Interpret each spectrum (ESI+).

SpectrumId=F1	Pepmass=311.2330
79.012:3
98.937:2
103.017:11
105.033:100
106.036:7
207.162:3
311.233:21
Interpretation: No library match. Tentative formulas, best first: C17H31N2O3+ 0.61. If right, neutral C17H30N2O3, [M+H]+. tR 4.2 min.

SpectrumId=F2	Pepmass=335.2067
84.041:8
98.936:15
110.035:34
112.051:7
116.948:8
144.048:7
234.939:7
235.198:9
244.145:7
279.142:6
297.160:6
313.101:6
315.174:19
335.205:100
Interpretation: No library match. Formula: undetermined. Mass differences fit C4H8 to 279.142. tR 4.5 min.

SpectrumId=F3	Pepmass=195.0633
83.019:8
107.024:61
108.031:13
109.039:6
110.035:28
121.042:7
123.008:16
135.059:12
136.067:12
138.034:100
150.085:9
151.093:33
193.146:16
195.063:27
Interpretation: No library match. Formula: undetermined. Low-mass fragments fit 110.035 C4H4N3O+. tR 4.6 min.

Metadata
Organism: Paenibacillus
Acquired on: impact HD
Preparation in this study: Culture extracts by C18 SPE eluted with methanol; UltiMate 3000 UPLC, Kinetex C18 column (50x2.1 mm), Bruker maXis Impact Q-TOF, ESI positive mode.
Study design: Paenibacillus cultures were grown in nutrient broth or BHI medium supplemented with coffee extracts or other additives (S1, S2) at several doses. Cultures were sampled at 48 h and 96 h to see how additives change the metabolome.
Sample: time: 96 h; medium: BHI; material: bacterial culture extract; treatment: coffee extract
Study: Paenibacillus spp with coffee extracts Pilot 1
Tags: Paenibacillus, Coffee
